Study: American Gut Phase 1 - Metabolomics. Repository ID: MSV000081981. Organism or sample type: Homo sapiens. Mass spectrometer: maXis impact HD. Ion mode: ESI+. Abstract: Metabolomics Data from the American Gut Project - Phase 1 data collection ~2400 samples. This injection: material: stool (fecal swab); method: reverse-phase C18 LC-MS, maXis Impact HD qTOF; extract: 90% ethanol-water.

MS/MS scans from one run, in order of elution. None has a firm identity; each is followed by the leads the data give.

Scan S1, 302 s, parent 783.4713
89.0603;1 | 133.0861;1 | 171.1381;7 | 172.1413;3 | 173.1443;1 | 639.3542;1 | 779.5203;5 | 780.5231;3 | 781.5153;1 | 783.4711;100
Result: Tentatively CCCCCCCC(=O)OCCOCCOCCOCCOCCOCCOCCOCCOCCOCCOCCOCCOCCOCCO (C36H72O16, [M+Na]+).

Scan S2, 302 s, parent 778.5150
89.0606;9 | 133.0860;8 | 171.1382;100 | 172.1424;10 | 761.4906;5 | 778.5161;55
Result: [M+NH4]+ of C36H72O16, probably CCCCCCCC(=O)OCCOCCOCCOCCOCCOCCOCCOCCOCCOCCOCCOCCOCCOCCO.
Possible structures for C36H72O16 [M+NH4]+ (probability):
- CCCCCCCC(=O)OCCOCCOCCOCCOCCOCCOCCOCCOCCOCCOCCOCCOCCOCCO: 72%
- CCCCC(CC)C(=O)OCCOCCOCCOCCOCCOCCOCCOCCOCCOCCOCCOCCOCCOCCO: 4%
- not listed: 24%
Peaks:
- 171.1382 C10H19O2+
- 761.4906 C36H73O16+ (NH3 lost)
- 778.5161 C36H76NO16+ (precursor)

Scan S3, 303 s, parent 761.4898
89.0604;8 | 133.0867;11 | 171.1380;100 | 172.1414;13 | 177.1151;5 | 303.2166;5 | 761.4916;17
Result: Tentatively CCCCCCCC(=O)OCCOCCOCCOCCOCCOCCOCCOCCOCCOCCOCCOCCOCCOCCO (C36H72O16, [M+H]+).
Possible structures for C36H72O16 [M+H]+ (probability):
- CCCCCCCC(=O)OCCOCCOCCOCCOCCOCCOCCOCCOCCOCCOCCOCCOCCOCCO: 70%
- CCCCC(CC)C(=O)OCCOCCOCCOCCOCCOCCOCCOCCOCCOCCOCCOCCOCCOCCO: 6%
- not listed: 24%
Peaks:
- 89.0604 C4H9O2+
- 171.1380 C10H19O2+
- 303.2166 C16H31O5+
- 761.4916 C36H73O16+ (precursor)

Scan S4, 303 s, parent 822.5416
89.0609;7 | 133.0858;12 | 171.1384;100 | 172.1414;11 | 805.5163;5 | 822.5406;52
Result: [M+NH4]+ of C38H76O17, probably CCCCCCCC(=O)OCCOCCOCCOCCOCCOCCOCCOCCOCCOCCOCCOCCOCCOCCOCCO.
Possible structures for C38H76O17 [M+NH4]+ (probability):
- CCCCCCCC(=O)OCCOCCOCCOCCOCCOCCOCCOCCOCCOCCOCCOCCOCCOCCOCCO: 73%
- CCCCC(CC)C(=O)OCCOCCOCCOCCOCCOCCOCCOCCOCCOCCOCCOCCOCCOCCOCCO: 4%
- not listed: 23%
Peaks:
- 171.1384 C10H19O2+
- 805.5163 C38H77O17+ (NH3 lost)
- 822.5406 C38H80NO17+ (precursor)

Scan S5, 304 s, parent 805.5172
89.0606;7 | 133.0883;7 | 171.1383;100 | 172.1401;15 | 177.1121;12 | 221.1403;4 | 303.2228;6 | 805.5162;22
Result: Best ion formula, uncertain: C38H77O17+. A better scan would help confirm this.
Possible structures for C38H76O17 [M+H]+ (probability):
- CCCCC(CC)C(=O)OCCOCCOCCOCCOCCOCCOCCOCCOCCOCCOCCOCCOCCOCCOCCO: 9%
- CCCCCCCC(=O)OCCOCCOCCOCCOCCOCCOCCOCCOCCOCCOCCOCCOCCOCCOCCO: 6%
- not listed: 85%
Peaks:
- 171.1383 C10H19O2+
- 805.5162 C38H77O17+ (precursor)

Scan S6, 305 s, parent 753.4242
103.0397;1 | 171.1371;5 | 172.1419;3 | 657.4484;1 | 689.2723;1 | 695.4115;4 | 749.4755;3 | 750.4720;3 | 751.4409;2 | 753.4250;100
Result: Ion formula C34H66NaO16+; adduct and structure open. This ion alone may not settle the call.

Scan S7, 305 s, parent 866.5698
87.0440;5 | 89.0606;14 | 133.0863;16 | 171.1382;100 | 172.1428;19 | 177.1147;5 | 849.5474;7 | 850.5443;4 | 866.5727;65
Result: Likely formula C20H40O9 ([2M+NH4]+, ion C40H84NO18+). This ion alone may not settle the call.
Peaks:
- 87.0440 C4H7O2+
- 171.1382 C10H19O2+
- 866.5727 C40H84NO18+ (precursor)

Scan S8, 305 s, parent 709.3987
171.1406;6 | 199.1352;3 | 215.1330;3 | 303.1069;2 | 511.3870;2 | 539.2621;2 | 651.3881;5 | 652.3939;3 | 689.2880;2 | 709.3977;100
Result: Best ion formula, uncertain: C32H62NaO15+. This ion alone may not settle the call.

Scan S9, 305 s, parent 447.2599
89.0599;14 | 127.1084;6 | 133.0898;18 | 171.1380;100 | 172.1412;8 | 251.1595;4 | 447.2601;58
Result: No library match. Formula: undetermined. By mass alone: 171.1380 C10H19O2+, 89.0599 C4H9O2+.

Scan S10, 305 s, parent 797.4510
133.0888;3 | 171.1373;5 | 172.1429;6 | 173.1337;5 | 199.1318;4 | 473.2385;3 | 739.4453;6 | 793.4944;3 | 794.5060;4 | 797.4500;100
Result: Best ion formula, uncertain: C36H70NaO17+. This ion alone may not settle the call.

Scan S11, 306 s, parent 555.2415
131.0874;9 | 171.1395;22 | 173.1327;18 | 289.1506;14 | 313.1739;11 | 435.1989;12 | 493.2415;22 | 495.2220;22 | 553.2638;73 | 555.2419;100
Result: Best ion formula, uncertain: C25H40NaO12+. A better scan would help confirm this.

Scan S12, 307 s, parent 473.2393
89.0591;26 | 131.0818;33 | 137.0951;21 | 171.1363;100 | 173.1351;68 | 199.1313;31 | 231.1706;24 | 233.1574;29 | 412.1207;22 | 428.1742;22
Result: Best ion formula, uncertain: C23H37O10+. A better scan would help confirm this. Much of the strong signal is not assigned to this ion.

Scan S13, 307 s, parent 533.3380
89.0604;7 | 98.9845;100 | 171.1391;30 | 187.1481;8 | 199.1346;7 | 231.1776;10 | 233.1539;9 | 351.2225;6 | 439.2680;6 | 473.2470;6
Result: Best ion formula, uncertain: C24H55O8P2+. A better scan would help confirm this.
Peaks:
- 89.0604 C4H9O2+
- 98.9845 H4O4P+
- 187.1481 C14H19+
- 233.1539 C15H21O2+

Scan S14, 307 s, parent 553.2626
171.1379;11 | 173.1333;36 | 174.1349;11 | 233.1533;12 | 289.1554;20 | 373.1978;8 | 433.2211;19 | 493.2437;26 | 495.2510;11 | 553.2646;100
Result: Best ion formula, uncertain: C26H42NaO11+. A better scan would help confirm this.
Peaks:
- 171.1379 C10H19O2+
- 233.1533 C15H21O2+
- 373.1978 C20H30NaO5+
- 493.2437 C26H37O9+ (H5NaO2 lost)
- 553.2646 C26H42NaO11+ (precursor)

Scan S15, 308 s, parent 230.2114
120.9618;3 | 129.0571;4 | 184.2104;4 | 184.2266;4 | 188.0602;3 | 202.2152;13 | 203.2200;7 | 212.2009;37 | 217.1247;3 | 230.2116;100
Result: Likely formula C13H27NO2 ([M+H]+, ion C13H28NO2+).
Peaks:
- 202.2152 C12H28NO+ (CO lost)
- 212.2009 C13H26NO+ (H2O lost)
- 230.2116 C13H28NO2+ (precursor)
